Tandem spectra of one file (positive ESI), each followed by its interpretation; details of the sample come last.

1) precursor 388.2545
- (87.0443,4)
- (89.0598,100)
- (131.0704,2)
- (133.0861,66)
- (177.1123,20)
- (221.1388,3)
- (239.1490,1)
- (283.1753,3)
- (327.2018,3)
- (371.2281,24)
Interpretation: Tentatively Octaethylene glycol, OCCOCCOCCOCCOCCOCCOCCOCCO (C16H34O9, [M+NH4]+). Likely class: Organooxygen compounds. (p = 0.60). Eluted at 3.2 min.
Candidates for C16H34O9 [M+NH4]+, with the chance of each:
  Octaethylene glycol, OCCOCCOCCOCCOCCOCCOCCOCCO, p=60%
  none of these, p=40%
Peaks:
  87.0443 = C4H7O2+
  89.0598 = C4H9O2+
  133.0861 = C6H13O3+
  177.1123 = C8H17O4+
  371.2281 = C16H35O9+

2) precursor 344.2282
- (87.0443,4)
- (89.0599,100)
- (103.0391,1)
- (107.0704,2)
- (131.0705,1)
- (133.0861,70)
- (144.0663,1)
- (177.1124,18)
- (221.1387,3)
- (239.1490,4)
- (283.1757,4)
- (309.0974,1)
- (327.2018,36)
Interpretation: Tentatively heptaethylene glycol, OCCOCCOCCOCCOCCOCCOCCO (C14H30O8, [M+NH4]+). Likely class: Organooxygen compounds. (p = 0.56). Eluted at 3.4 min.
Candidates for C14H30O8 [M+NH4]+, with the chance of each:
  heptaethylene glycol, OCCOCCOCCOCCOCCOCCOCCO, p=56%
  none of these, p=44%
Peaks:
  87.0443 = C4H7O2+
  89.0599 = C4H9O2+
  133.0861 = C6H13O3+
  177.1124 = C8H17O4+
  327.2018 = C14H31O8+

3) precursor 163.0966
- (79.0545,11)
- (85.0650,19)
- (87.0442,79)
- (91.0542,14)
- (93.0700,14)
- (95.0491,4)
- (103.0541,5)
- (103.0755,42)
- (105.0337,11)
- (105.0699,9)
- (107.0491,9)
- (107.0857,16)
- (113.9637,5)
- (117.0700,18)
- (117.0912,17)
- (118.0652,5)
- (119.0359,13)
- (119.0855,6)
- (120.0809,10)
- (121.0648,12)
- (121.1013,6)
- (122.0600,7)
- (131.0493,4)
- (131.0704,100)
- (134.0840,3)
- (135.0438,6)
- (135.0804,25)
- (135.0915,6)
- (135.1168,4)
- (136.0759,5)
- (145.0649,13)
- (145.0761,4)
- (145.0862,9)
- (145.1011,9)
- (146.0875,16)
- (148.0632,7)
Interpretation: Precursor loses CH4O to 131.0704, CH2O2 to 117.0912, C2H4O2 to 103.0755. Tentative formulas, best first: C7H15O4+, score 0.90. The first would be C7H14O4 as [M+H]+. Under C7H15O4+: fragments: 145.0862 C7H13O3+, 131.0704 C6H11O3+, 117.0912 C6H13O2+, 103.0755 C5H11O2+, 91.0542 C7H7+, 87.0442 C4H7O2+, 85.0650 C5H9O+, 79.0545 C6H7+. Eluted at 3.1 min.

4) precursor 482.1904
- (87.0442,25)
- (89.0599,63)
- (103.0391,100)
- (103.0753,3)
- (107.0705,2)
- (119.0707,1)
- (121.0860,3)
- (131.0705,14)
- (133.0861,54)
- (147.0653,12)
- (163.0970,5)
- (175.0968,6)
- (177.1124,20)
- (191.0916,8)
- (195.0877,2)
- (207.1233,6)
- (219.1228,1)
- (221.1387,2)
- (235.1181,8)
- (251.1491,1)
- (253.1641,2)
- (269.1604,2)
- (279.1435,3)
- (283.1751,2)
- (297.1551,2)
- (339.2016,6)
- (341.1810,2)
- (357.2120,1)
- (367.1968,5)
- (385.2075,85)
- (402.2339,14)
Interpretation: Precursor loses SO3 to 402.2339. By mass alone: 147.0653 C6H11O4+, 133.0861 C6H13O3+, 131.0705 C6H11O3+, 103.0391 C4H7O3+, 89.0599 C4H9O2+, 87.0442 C4H7O2+. Possible markers: 133.0861 (polyethylene glycol unit), 89.0599 (polyethylene glycol unit). Eluted at 3.3 min.

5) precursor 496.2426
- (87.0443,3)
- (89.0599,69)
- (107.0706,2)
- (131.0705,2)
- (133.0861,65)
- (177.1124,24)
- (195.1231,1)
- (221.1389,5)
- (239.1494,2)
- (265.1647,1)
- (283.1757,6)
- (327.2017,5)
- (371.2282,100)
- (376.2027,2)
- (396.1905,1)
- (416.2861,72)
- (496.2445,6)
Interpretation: Precursor loses SO3 to 416.2861. By mass alone: 133.0861 C6H13O3+, 89.0599 C4H9O2+. Possible markers: 133.0861 (polyethylene glycol unit), 89.0599 (polyethylene glycol unit). Eluted at 3.2 min.

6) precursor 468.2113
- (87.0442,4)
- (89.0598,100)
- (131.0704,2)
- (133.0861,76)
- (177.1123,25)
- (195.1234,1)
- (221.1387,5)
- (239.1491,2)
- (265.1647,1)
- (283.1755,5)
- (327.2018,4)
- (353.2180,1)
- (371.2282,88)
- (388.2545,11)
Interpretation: Tentatively O=S(=O)(O)OCCOCCOCCOCCOCCOCCOCCOCCO (C16H34O12S, [M+NH4]+). Likely class: Organic sulfuric acids and derivatives. (p = 0.66). Eluted at 3.2 min.
Candidates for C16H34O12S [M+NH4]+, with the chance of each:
  O=S(=O)(O)OCCOCCOCCOCCOCCOCCOCCOCCO, p=66%
  none of these, p=34%
Peaks:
  89.0598 = C4H9O2+
  133.0861 = C6H13O3+
  177.1123 = C8H17O4+
  221.1387 = C10H21O5+
  283.1755 = C12H27O7+
  371.2282 = C16H35O9+

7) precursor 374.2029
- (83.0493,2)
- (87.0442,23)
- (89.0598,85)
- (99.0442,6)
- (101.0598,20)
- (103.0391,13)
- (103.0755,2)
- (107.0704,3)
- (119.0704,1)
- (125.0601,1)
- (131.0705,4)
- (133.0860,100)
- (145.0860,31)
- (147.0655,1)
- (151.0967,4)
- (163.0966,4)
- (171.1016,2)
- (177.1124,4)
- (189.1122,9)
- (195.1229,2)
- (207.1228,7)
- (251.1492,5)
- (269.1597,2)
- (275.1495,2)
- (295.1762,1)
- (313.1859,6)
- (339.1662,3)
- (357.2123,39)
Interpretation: Tentative composition C14H32NO10+. (p = 0.61). Eluted at 3.1 min.
Peaks:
  87.0442 = C4H7O2+
  89.0598 = C4H9O2+
  99.0442 = C5H7O2+
  101.0598 = C5H9O2+
  103.0391 = C4H7O3+
  133.0860 = C6H13O3+
  145.0860 = C7H13O3+
  151.0967 = C6H15O4+
  189.1122 = C9H17O4+
  207.1228 = C9H19O5+
  251.1492 = C11H23O6+
  313.1859 = C13H29O8+

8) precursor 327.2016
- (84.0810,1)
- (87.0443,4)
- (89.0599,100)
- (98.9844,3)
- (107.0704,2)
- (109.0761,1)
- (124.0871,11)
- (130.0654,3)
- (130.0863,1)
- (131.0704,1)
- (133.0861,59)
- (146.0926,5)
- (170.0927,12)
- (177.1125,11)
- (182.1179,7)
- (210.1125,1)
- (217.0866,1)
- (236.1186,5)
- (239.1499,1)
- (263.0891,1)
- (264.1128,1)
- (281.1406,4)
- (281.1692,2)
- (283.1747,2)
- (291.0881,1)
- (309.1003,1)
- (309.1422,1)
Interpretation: Tentatively heptaethylene glycol, OCCOCCOCCOCCOCCOCCOCCO or a related isomer (C14H30O8, [M+H]+). (p = 0.67). Eluted at 3.3 min.
Peaks:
  89.0599 = C4H9O2+
  133.0861 = C6H13O3+
  177.1125 = C8H17O4+

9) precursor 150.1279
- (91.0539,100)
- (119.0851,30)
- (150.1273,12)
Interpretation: The ion is C10H16N+. Likely class: Benzene and substituted derivatives. (p = 1.00). Eluted at 3.4 min.
Peaks:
  91.0539 = C7H7+
  119.0851 = C9H11+
  150.1273 = C10H16N+ precursor

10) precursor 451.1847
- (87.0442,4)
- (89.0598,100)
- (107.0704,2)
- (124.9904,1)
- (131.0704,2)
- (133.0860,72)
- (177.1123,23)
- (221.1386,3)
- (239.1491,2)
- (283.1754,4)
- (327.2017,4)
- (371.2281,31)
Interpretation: Tentatively O=S(=O)(O)OCCOCCOCCOCCOCCOCCOCCOCCO (C16H34O12S, [M+H]+). Likely class: Organic sulfuric acids and derivatives. (p = 0.52). Eluted at 3.2 min.
Candidates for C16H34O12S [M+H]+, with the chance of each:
  O=S(=O)(O)OCCOCCOCCOCCOCCOCCOCCOCCO, p=52%
  none of these, p=48%
Peaks:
  89.0598 = C4H9O2+
  133.0860 = C6H13O3+
  177.1123 = C8H17O4+
  371.2281 = C16H35O9+

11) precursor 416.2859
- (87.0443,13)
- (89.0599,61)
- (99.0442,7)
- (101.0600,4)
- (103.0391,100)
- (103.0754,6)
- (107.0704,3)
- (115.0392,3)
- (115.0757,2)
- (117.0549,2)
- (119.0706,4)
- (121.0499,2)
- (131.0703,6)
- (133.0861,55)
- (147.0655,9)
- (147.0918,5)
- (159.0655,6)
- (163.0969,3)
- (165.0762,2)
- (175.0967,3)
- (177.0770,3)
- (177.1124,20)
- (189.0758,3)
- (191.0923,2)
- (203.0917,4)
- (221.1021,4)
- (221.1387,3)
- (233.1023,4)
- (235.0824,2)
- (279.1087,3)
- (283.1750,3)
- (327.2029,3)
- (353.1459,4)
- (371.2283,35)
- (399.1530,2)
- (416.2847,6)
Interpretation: Ion C18H42NO9+, likely [M+NH4]+ of C18H38O9; structure open. Likely class: Organooxygen compounds. (p = 0.75). Eluted at 3.2 min.
Peaks:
  87.0443 = C4H7O2+
  89.0599 = C4H9O2+
  99.0442 = C5H7O2+
  101.0600 = C5H9O2+
  103.0391 = C4H7O3+
  103.0754 = C5H11O2+
  119.0706 = C5H11O3+
  131.0703 = C6H11O3+
  133.0861 = C6H13O3+
  147.0655 = C6H11O4+
  159.0655 = C7H11O4+
  177.1124 = C8H17O4+
  221.1021 = C9H17O6+
  371.2283 = C16H35O9+
  416.2847 = C18H42NO9+ precursor

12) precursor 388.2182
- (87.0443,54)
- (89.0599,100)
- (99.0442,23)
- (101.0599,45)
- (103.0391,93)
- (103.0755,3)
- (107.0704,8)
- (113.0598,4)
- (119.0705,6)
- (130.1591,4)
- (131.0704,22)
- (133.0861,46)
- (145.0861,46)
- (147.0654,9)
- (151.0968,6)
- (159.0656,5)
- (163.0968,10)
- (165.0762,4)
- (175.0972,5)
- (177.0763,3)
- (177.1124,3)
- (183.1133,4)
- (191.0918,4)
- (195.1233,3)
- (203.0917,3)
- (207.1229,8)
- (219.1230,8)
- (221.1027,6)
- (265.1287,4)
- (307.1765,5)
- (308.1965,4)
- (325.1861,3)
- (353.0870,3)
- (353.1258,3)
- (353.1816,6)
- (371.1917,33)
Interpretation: Probably not a sample metabolite as such: magnesium adduct ion, MgC17H34NO7+. (p = 0.52). Eluted at 3.1 min.

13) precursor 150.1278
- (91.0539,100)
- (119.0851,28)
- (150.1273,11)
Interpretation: The ion is C10H16N+. Likely class: Benzene and substituted derivatives. (p = 1.00). Eluted at 3.3 min.
Peaks:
  91.0539 = C7H7+
  119.0851 = C9H11+
  150.1273 = C10H16N+ precursor

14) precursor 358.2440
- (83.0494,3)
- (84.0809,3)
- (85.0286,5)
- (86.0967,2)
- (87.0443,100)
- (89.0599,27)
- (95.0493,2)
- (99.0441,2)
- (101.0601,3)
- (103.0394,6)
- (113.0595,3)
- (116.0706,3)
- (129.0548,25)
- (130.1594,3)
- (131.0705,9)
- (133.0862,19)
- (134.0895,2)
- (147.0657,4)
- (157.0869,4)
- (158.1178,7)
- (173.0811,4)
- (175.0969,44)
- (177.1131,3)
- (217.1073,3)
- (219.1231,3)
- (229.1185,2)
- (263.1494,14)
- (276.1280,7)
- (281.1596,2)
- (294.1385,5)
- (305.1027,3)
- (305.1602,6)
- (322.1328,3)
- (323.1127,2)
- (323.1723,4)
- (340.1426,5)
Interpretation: By mass alone: 158.1178 C8H16NO2+, 133.0862 C6H13O3+, 131.0705 C6H11O3+, 129.0548 C6H9O3+, 103.0394 C4H7O3+, 89.0599 C4H9O2+, 87.0443 C4H7O2+. Possible markers: 133.0862 (polyethylene glycol unit), 89.0599 (polyethylene glycol unit). Eluted at 3.1 min.

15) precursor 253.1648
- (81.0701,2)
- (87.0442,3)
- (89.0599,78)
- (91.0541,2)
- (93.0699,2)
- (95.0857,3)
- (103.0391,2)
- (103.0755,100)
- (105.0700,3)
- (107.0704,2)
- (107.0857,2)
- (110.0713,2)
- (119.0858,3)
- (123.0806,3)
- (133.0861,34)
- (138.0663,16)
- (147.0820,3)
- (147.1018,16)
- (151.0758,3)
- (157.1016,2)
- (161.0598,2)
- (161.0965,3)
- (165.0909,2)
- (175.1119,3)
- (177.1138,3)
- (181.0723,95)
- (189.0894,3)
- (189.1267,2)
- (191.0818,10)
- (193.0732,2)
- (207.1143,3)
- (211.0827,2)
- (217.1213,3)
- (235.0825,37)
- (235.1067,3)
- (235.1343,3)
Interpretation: Tentatively 2,5,8,11,14-Pentaoxahexadecan-16-ol, COCCOCCOCCOCCOCCO or a related isomer (C11H24O6, [M+H]+). Likely class: Organooxygen compounds. (p = 0.63). Eluted at 3.3 min.
Candidates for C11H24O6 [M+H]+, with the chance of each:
  2,5,8,11,14-Pentaoxahexadecan-16-ol, COCCOCCOCCOCCOCCO, p=20%
  none of these, p=80%
Peaks:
  89.0599 = C4H9O2+
  103.0755 = C5H11O2+
  133.0861 = C6H13O3+
  147.1018 = C7H15O3+

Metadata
Source given for the study: environmental samples
Instrument: Q Exactive
Run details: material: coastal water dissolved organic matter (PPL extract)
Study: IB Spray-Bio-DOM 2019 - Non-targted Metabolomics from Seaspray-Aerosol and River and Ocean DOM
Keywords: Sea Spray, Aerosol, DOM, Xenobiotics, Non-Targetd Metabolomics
